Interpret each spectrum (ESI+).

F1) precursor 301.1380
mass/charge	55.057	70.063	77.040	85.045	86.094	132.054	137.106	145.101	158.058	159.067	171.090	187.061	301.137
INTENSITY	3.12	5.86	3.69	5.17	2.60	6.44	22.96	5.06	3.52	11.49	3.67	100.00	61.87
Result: Low-mass fragments fit 145.101 C11H13+. Candidate ion formulas, none certain: C13H21N2O6+, score 0.29. Retention 5.0 min.

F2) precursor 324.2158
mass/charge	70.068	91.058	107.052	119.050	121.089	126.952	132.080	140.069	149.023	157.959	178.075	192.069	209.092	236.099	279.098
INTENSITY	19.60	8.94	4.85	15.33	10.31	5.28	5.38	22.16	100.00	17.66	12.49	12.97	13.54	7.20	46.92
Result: Best ion formula, uncertain: C18H30NO4+. Retention 5.0 min.

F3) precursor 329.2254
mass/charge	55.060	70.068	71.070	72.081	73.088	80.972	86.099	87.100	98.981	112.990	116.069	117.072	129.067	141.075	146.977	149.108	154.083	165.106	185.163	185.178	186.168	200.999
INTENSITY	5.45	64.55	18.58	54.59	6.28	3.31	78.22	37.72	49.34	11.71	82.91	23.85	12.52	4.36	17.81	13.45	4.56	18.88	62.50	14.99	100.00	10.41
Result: Best ion formula, uncertain: C16H30N3O4+. What was isolated is the M+1 isotope of that ion. Retention 5.0 min.

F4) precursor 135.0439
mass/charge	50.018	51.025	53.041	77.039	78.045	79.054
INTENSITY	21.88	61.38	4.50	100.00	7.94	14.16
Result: Ion formula C8H7O2+; adduct and structure open. A better scan would help confirm this. Confidence 0.93. Retention 5.0 min.
Peak formulas, by exact mass: 79.054 C6H7+ (loss of C2O2); 77.039 C6H5+ (loss of C2H2O2)

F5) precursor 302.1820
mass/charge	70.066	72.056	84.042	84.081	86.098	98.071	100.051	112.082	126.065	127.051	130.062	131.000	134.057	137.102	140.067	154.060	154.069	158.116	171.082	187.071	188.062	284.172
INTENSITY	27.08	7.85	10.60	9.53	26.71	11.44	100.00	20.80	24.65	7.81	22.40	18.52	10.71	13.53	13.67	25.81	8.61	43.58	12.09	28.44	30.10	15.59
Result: Losses from the precursor: H2O to 284.172. Low-mass fragments fit 98.071 C4H8N3+, 84.081 C5H10N+, 70.066 C4H8N+. Retention 5.0 min.

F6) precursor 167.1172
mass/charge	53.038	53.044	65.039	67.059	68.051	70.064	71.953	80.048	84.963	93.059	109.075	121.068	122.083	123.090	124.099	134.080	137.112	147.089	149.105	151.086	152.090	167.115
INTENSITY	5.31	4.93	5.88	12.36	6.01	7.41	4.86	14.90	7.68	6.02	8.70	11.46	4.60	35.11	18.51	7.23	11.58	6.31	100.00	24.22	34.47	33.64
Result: Best ion formula, uncertain: C9H15N2O+. This spectrum alone may not be enough to confirm it. Retention 5.0 min.

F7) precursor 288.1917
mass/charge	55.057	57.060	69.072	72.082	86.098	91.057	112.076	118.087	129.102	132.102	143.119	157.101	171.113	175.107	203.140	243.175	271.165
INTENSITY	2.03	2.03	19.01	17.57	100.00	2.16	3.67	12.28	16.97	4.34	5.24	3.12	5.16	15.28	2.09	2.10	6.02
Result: Likely formula C13H25N3O4 ([M+H]+, ion C13H26N3O4+). Retention 5.0 min.

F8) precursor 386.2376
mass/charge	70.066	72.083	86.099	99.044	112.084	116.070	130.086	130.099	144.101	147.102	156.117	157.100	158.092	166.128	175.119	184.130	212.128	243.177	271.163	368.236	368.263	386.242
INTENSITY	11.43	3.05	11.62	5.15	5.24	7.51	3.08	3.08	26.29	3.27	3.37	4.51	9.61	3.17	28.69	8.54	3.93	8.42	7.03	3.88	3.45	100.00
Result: Best ion formula, uncertain: C17H32N5O5+. This ion alone may not settle the call. Confidence 0.62. Retention 5.0 min.
Peak formulas, by exact mass: 386.242 precursor; 271.163 C11H21N5O3+•; 212.128 C11H18NO3+ (loss of C6H14N4O2); 175.119 C6H15N4O2+; 147.102 C7H15O3+; 130.086 C6H12NO2+; 116.070 C5H10NO2+; 99.044 C5H7O2+; 70.066 C4H8N+

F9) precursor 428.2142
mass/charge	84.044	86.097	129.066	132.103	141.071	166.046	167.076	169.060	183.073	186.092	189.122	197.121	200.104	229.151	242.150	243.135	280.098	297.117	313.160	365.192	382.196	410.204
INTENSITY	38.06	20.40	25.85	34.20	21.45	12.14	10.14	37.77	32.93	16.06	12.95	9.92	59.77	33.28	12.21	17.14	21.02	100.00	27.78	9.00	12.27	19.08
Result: Losses from the precursor: H2O to 410.204. Low-mass fragments fit 141.071 C11H9+, 132.103 C6H14NO2+, 86.097 C5H12N+, 84.044 C4H6NO+. Retention 5.0 min.

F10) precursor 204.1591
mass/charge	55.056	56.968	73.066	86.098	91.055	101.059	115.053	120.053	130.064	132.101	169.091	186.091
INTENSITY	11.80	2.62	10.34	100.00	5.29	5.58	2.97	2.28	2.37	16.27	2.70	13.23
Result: Likely formula C10H21NO3 ([M+H]+, ion C10H22NO3+). Likely class: Carboxylic acids and derivatives. Confidence 0.85. Retention 5.1 min.
Peak formulas, by exact mass: 132.101 C6H14NO2+ (loss of C4H8O); 101.059 C5H9O2+ (loss of C5H13NO); 91.055 C7H7+ (loss of C3H15NO3); 86.098 C5H12N+ (loss of C5H10O3); 73.066 C4H9O+ (loss of C6H13NO2)
Ranked candidates for C10H21NO3 [M+H]+: CC(C)CC(NC(C)(C)CO)C(=O)O (in silico): 0.14; 2-(3-hydroxybutan-2-ylamino)-4-methylpentanoic acid, CC(C)CC(NC(C)C(C)O)C(=O)O: 0.03; something else: 0.83

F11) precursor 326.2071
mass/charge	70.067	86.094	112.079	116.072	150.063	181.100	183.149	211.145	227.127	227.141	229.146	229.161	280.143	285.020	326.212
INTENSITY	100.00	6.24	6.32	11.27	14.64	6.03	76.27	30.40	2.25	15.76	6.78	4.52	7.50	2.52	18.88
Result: Likely formula C16H27N3O4 ([M+H]+, ion C16H28N3O4+). Likely class: Carboxylic acids and derivatives. Confidence 0.97. Retention 5.1 min.
Peak formulas, by exact mass: 326.212 precursor; 227.141 C11H19N2O3+ (loss of C5H9NO); 211.145 C11H19N2O2+ (loss of C5H9NO2); 183.149 C10H19N2O+ (loss of C6H9NO3); 116.072 C5H10NO2+
Ranked candidates for C16H27N3O4 [M+H]+: Pro-Leu-Pro, CC(C)CC(NC(=O)C1CCCN1)C(=O)N1CCCC1C(=O)O: 0.21; Pro-Ile-Pro, CCC(C)C(NC(=O)C1CCCN1)C(=O)N1CCCC1C(=O)O: 0.18; something else: 0.61

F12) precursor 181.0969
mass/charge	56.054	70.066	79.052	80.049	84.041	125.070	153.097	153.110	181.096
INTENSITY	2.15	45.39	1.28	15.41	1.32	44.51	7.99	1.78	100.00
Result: Low-mass fragments fit 80.049 C5H6N+, 70.066 C4H8N+. Retention 5.1 min.

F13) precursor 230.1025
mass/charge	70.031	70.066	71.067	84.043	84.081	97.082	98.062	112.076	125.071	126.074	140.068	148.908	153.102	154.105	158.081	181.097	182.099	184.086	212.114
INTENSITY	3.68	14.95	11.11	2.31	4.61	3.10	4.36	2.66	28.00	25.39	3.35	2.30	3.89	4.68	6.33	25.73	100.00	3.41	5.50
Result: Ion formula C10H17N2O2S+; adduct and structure open. What was isolated is the M+1 isotope of that ion. Retention 5.1 min.

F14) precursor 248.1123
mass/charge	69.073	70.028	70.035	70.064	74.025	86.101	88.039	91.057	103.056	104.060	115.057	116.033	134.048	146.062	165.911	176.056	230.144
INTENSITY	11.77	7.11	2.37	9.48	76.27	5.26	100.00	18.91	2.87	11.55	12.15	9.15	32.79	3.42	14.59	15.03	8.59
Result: Low-mass fragments fit 88.039 C3H6NO2+, 70.064 C4H8N+. Retention 5.1 min.

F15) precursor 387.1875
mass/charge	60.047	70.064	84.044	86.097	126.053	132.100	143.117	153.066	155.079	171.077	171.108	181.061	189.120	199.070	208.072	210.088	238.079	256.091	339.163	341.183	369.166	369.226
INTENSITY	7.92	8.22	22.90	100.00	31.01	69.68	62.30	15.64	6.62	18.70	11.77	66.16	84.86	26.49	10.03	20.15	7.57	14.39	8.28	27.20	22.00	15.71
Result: Likely formula C16H26N4O7 ([M+H]+, ion C16H27N4O7+). A better scan would help confirm this. Confidence 0.75. Retention 5.1 min.
Peak formulas, by exact mass: 341.183 C15H25N4O5+ (loss of CH2O2); 210.088 C9H12N3O3+ (loss of C7H15NO4); 208.072 C9H10N3O3+ (loss of C7H17NO4); 181.061 C8H9N2O3+; 171.077 C7H11N2O3+; 153.066 C7H9N2O2+; 126.053 C4H6N4O+•; 86.097 C5H12N+; 84.044 C4H6NO+

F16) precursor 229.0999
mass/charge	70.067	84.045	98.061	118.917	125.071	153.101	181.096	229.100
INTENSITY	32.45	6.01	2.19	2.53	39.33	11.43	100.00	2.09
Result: Best ion formula, uncertain: C10H17N2O2S+. This spectrum alone may not be enough to confirm it. Retention 5.1 min.

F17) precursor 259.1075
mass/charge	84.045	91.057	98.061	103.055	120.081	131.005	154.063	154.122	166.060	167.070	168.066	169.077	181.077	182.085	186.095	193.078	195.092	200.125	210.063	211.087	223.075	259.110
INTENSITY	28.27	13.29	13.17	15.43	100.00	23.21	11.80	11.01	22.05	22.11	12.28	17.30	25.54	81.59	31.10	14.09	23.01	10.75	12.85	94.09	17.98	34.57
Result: Best ion formula, uncertain: C14H15N2O3+. Confidence 0.57. Retention 5.1 min.
Peak formulas, by exact mass: 259.110 precursor; 211.087 C13H11N2O+ (loss of CH4O2); 195.092 C13H11N2+ (loss of CH2O2 + H2O); 182.085 C12H10N2+•; 181.077 C12H9N2+ (loss of C2H6O3); 169.077 C11H9N2+ (loss of C3H6O3); 168.066 C8H10NO3+ (loss of C6H5N); 167.070 C9H11O3+ (loss of C5H4N2); 154.063 C8H10O3+•; 120.081 C8H10N+ (loss of C6H5NO3); 103.055 C8H7+ (loss of C6H8N2O3); 98.061 C5H8NO+ (loss of C9H7NO2); 84.045 C4H6NO+ (loss of C10H9NO2)
Ranked candidates for C14H14N2O3 [M+H]+: Pyridindolol, OCc1cc2c([nH]c3ccccc32)c(C(O)CO)n1: 0.20; something else: 0.80

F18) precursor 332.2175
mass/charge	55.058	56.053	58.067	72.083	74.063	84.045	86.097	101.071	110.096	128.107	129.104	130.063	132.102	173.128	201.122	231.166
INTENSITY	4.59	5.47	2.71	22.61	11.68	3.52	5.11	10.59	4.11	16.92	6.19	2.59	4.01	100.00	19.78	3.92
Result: Likely formula C15H29N3O5 ([M+H]+, ion C15H30N3O5+). A better scan would help confirm this. Confidence 0.93. Retention 5.1 min.
Peak formulas, by exact mass: 173.128 C8H17N2O2+ (loss of C7H13NO3); 132.102 C6H14NO2+; 128.107 C7H14NO+; 110.096 C7H12N+; 101.071 C4H9N2O+; 86.097 C5H12N+
Ranked candidates for C15H29N3O5 [M+H]+: Thr-Val-Leu, CC(C)CC(NC(=O)C(NC(=O)C(N)C(C)O)C(C)C)C(=O)O: 0.19; Thr-Val-Ile, CCC(C)C(NC(=O)C(NC(=O)C(N)C(C)O)C(C)C)C(=O)O: 0.08; something else: 0.73

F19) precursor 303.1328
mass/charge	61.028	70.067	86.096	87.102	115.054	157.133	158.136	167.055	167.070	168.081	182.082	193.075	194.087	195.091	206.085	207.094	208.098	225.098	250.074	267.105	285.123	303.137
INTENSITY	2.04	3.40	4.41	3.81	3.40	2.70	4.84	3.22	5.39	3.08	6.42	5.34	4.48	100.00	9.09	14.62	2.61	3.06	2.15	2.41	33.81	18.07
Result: Tentatively Aspergillspin B, OCC(O)C(O)CC(O)c1nccc2c1[nH]c1ccccc12 or a related isomer (C16H18N2O4, [M+H]+). Likely class: Harmala alkaloids. Confidence 0.52. Retention 5.1 min.
Peak formulas, by exact mass: 303.137 precursor; 285.123 C16H17N2O3+ (loss of H2O); 195.091 C13H11N2+ (loss of C3H8O4); 193.075 C13H9N2+ (loss of C3H10O4); 182.082 C9H12NO3+ (loss of C7H7NO); 167.070 C9H11O3+ (loss of C7H8N2O); 86.096 C5H12N+
Ranked candidates for C16H18N2O4 [M+H]+: Aspergillspin B, OCC(O)C(O)CC(O)c1nccc2c1[nH]c1ccccc12: 0.35; something else: 0.65

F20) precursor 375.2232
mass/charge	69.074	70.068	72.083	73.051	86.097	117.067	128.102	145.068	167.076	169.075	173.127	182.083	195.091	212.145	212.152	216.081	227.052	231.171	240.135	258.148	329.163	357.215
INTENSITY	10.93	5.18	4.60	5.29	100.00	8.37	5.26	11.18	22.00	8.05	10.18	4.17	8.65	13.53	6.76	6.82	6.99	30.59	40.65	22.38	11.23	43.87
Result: Best ion formula, uncertain: C16H31N4O6+. Confidence 0.65. Retention 5.1 min.
Peak formulas, by exact mass: 357.215 C16H29N4O5+ (loss of H2O); 240.135 C11H18N3O3+ (loss of C5H13NO3); 231.171 C11H23N2O3+ (loss of C5H8N2O3); 195.091 C13H11N2+ (loss of C3H20N2O6); 182.083 C9H12NO3+ (loss of C7H19N3O3); 169.075 C11H9N2+; 117.067 C4H9N2O2+; 86.097 C5H12N+

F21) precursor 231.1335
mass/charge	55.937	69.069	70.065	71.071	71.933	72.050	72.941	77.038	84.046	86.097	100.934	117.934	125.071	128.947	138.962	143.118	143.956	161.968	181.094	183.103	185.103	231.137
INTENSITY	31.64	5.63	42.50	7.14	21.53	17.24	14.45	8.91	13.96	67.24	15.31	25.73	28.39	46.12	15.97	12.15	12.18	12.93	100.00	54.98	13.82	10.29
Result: Best ion formula, uncertain: C10H19N2O4+. This spectrum alone may not be enough to confirm it. Some main peaks are unassigned, so the spectrum may be mixed. Retention 5.1 min.

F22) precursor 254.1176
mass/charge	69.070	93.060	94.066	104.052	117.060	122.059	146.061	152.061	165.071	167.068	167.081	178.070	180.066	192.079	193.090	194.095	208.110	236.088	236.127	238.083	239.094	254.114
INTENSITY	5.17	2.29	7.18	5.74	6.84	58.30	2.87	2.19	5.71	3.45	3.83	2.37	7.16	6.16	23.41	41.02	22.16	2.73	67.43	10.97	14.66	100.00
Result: Low-mass fragments fit 94.066 C6H8N+, 69.070 C5H9+. Retention 5.1 min.

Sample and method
Source given for the study: vinegar
MS platform: Agilent 5977B,  TripleTOF5600
Material: commercial vinegar
Data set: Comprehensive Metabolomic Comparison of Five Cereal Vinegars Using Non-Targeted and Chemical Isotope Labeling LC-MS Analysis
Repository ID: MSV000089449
